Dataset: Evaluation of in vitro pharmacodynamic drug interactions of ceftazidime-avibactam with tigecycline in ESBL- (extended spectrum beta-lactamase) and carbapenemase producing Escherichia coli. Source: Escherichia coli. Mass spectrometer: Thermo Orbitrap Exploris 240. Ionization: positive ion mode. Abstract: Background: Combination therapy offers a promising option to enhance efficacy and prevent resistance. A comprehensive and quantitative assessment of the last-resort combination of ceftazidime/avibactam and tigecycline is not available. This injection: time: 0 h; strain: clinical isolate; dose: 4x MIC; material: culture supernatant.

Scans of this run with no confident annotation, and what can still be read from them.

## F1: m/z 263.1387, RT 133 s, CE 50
70.0650(999) C4H8N+
56.0494(444) C3H6N+
86.0963(440) C5H12N+
104.0527(323)
61.0105(303)
120.0806(224) C8H10N+
116.0704(136) C5H10NO2+
69.0699(56) C5H9+
103.0543(28)
74.0601(26)
215.1387(26)
132.1015(23)
150.0579(21)
169.1333(20)
172.1153(17)
263.1406(13) C14H19N2O3+ precursor
136.0752(11)
141.1013(11)
217.1359(11)
Assignment: C14H19N2O3+; most likely C14H18N2O3 as [M+H]+. No structure assigned. A better scan would help confirm this. (p = 0.91) The spectrum may be mixed.
Ranked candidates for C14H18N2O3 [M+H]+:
- Prolylyphenylalanine, O=C(O)C(Cc1ccccc1)NC(=O)C1CCCN1, p=0.29
- not listed, p=0.71

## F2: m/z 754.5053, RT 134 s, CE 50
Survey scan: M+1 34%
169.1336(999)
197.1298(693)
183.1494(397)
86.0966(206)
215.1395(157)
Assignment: Small ions: 169.1336 C9H17N2O+, 86.0966 C5H12N+. Often a marker: 86.0966 (leucine or isoleucine immonium); isomers are possible.

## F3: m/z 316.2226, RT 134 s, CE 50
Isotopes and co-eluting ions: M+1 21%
72.0807(999) C4H10N+
171.1491(179) C9H19N2O+
55.0542(77) C4H7+
86.0963(53) C5H12N+
217.1555(27)
199.1445(23)
Assignment: [M+H]+ of C15H29N3O4; probably CC(C)C(N)C(=O)NC(C(=O)NC(C(=O)O)C(C)C)C(C)C or a near isomer. Likely class: Polypeptides. (p = 0.77).
Ranked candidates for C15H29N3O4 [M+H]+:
- CC(C)C(N)C(=O)NC(C(=O)NC(C(=O)O)C(C)C)C(C)C, p=0.77
- not listed, p=0.23

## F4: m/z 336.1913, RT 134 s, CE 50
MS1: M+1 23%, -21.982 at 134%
120.0806(999) C8H10N+
72.0807(433) C4H10N+
219.1490(107) C13H19N2O+
55.0542(39)
103.0541(24)
93.0697(16)
213.0320(12)
Assignment: C17H26N3O4+; most likely C17H25N3O4 as [M+H]+. No structure assigned. (p = 1.00).
Ranked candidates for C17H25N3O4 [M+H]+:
- Phe-Val-Ala, CC(NC(=O)C(NC(=O)C(N)Cc1ccccc1)C(C)C)C(=O)O, p=0.30
- Val-Phe-Ala, CC(NC(=O)C(Cc1ccccc1)NC(=O)C(N)C(C)C)C(=O)O, p=0.09
- Val-Ala-Phe, CC(NC(=O)C(N)C(C)C)C(=O)NC(Cc1ccccc1)C(=O)O, p=0.04
- not listed, p=0.57

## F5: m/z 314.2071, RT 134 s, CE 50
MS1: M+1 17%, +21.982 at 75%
70.0650(999) C4H8N+
169.1336(169) C9H17N2O+
72.0807(135) C4H10N+
120.0808(72) C8H10N+
121.0845(42)
197.1282(38)
86.0963(31)
84.0806(14)
217.1549(13)
103.0539(10)
Assignment: [M+H]+ of C15H27N3O4; a weak lead is Pro-Val-Val, CC(C)C(NC(=O)C(NC(=O)C1CCCN1)C(C)C)C(=O)O or something close to it. (p = 0.67).
Ranked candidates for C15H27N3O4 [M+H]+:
- Pro-Val-Val, CC(C)C(NC(=O)C(NC(=O)C1CCCN1)C(C)C)C(=O)O, p=0.67
- not listed, p=0.33

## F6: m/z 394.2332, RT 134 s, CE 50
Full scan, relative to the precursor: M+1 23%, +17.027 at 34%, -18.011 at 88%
136.0756(999) C8H10NO+
72.0807(984) C4H10N+
86.0963(765) C5H12N+
235.1434(181) C13H19N2O2+
185.1651(176) C10H21N2O+
119.0488(113) C8H7O+
91.0543(109) C7H7+
55.0542(61) C4H7+
70.0652(61) C4H8N+
120.0808(49) C8H10N+
182.0813(47) C9H12NO3+
84.0806(43) C5H10N+
110.0708(31)
311.0402(26)
60.9066(25)
169.9799(24)
57.0434(24)
147.9798(23)
Assignment: [M+H]+ of C20H31N3O5; a weak lead is Tyr-Val-Leu, CC(C)CC(NC(=O)C(NC(=O)C(N)Cc1ccc(O)cc1)C(C)C)C(=O)O or something close to it. (p = 0.52).
Ranked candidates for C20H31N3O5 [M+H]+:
- Tyr-Val-Leu, CC(C)CC(NC(=O)C(NC(=O)C(N)Cc1ccc(O)cc1)C(C)C)C(=O)O, p=0.25
- Tyr-Val-Ile, CCC(C)C(NC(=O)C(NC(=O)C(N)Cc1ccc(O)cc1)C(C)C)C(=O)O, p=0.07
- not listed, p=0.68

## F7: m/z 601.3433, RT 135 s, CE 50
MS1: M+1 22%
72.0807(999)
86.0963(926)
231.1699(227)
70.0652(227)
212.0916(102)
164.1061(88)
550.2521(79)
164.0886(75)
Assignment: Small ions: 86.0963 C5H12N+, 72.0807 C4H10N+, 70.0652 C4H8N+. Often a marker: 86.0963 (leucine or isoleucine immonium), 70.0652 (proline immonium); isomers are possible. Formula candidates: C28H49N4O10+ (79% of fragment height).

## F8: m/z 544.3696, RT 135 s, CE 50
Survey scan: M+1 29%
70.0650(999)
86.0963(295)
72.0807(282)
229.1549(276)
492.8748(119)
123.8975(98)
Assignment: Small ions: 86.0963 C5H12N+, 72.0807 C4H10N+, 70.0650 C4H8N+. Often a marker: 86.0963 (leucine or isoleucine immonium), 70.0650 (proline immonium); isomers are possible.

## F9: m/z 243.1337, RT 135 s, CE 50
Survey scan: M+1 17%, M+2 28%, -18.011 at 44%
98.0599(999) C5H8NO+
86.0963(979) C5H12N+
84.0807(800) C5H10N+
226.1631(722)
84.0443(711) C4H6NO+
70.0652(534) C4H8N+
98.0963(434) C6H12N+
126.0551(239) C6H8NO2+
85.0843(217)
198.1677(207)
85.0397(167) C3H5N2O+
142.1053(157)
146.0605(155) C9H8NO+
141.1022(140) C7H13N2O+
56.0493(130) C3H6N+
197.1286(123) C10H17N2O2+
153.1461(115)
132.1017(109) C6H14NO2+
113.0788(108)
112.0760(104) C6H10NO+
58.0648(103) C3H8N+
87.0995(97)
128.0490(97) C9H6N+
113.1070(95) C6H13N2+
69.0697(91) C5H9+
158.0617(71)
239.7857(71)
129.0659(68) C5H9N2O2+
Assignment: C11H19N2O4+; most likely C11H18N2O4 as [M+H]+. No structure assigned. Likely class: Carboxylic acids and derivatives. (p = 0.75)

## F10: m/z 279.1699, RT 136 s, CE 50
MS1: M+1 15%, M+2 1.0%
120.0807(999) C8H10N+
121.0842(731)
122.0878(312)
86.0963(103) C5H12N+
103.0540(98) C8H7+
104.0577(56)
87.0999(49)
72.0808(29)
93.0699(26)
105.0612(25)
94.0729(23)
136.0754(18)
77.0127(12)
161.8216(11)
207.9603(11)
Assignment: [M+H]+ of C15H22N2O3; a weak lead is H-Phe-Leu-OH, CC(C)CC(NC(=O)C(N)Cc1ccccc1)C(=O)O or something close to it. Likely class: Carboxylic acids and derivatives. (p = 0.52)

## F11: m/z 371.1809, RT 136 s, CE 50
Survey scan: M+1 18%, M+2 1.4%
72.0807(999) C4H10N+
86.0963(762) C5H12N+
212.0915(376) C10H14NO4+
70.0650(357) C4H8N+
97.0284(309) C5H5O2+
166.0863(303) C9H12NO2+
113.0233(236) C5H5O3+
168.1019(225) C9H14NO2+
55.0542(209) C4H7+
98.0599(187) C5H8NO+
164.1069(161) C10H14NO+
112.0391(146) C5H6NO2+
71.0728(145)
127.0863(142) C6H11N2O+
122.0961(141) C8H12N+
154.0494(139) C7H8NO3+
150.0912(136) C9H12NO+
194.0814(129) C10H12NO3+
226.1073(114) C11H16NO4+
124.0392(108) C6H6NO2+
182.1179(100) C10H16NO2+
132.1015(95) C6H14NO2+
235.1801(91) C14H23N2O+
69.0334(89) C4H5O+
96.0441(88) C5H6NO+
85.0280(87) C4H5O2+
180.1017(86) C10H14NO2+
155.0809(81) C7H11N2O2+
Assignment: C17H27N2O7+; most likely C17H26N2O7 as [M+H]+. No structure assigned. (p = 0.75)

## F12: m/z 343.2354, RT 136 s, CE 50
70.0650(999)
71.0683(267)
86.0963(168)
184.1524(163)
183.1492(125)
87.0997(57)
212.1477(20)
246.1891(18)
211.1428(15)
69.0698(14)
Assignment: Small ions: 86.0963 C5H12N+, 70.0650 C4H8N+. Often a marker: 86.0963 (leucine or isoleucine immonium), 70.0650 (proline immonium); isomers are possible. The spectrum may be mixed.

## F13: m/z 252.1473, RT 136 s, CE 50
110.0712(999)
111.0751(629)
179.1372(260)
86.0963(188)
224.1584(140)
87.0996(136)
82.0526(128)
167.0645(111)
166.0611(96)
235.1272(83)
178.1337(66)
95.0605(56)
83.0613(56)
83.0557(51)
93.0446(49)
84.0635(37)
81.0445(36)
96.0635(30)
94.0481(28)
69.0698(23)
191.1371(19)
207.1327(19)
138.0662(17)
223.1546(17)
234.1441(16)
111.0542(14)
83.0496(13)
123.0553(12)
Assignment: Small ions: 110.0712 C5H8N3+, 95.0605 C5H7N2+, 86.0963 C5H12N+. Often a marker: 110.0712 (histidine immonium), 86.0963 (leucine or isoleucine immonium); isomers are possible. The spectrum may be mixed.

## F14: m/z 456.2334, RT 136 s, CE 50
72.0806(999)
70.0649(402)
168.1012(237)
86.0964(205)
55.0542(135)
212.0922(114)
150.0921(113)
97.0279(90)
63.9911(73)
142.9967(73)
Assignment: Small ions: 97.0279 C5H5O2+, 86.0964 C5H12N+, 72.0806 C4H10N+, 70.0649 C4H8N+, 55.0542 C4H7+. Often a marker: 86.0964 (leucine or isoleucine immonium), 70.0649 (proline immonium); isomers are possible.

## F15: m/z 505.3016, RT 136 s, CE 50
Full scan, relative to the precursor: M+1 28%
70.0650(999) C4H8N+
229.1544(325) C11H21N2O3+
136.0755(213) C8H10NO+
86.0963(131) C5H12N+
136.0872(52) C7H10N3+
95.0603(38)
91.0545(36)
164.0819(32)
120.0809(29)
119.0494(28)
249.1604(25)
141.1018(24)
183.1489(24)
84.0444(20)
69.0699(19)
102.0546(18)
277.1683(14)
211.1076(12)
113.1082(10)
Assignment: [M+H]+ of C26H40N4O6; a weak lead is CCC(C)C(NC(=O)C1CCCN1C(=O)C(NC(=O)C(N)Cc1ccc(O)cc1)C(C)CC)C(=O)O or something close to it. (p = 0.52)
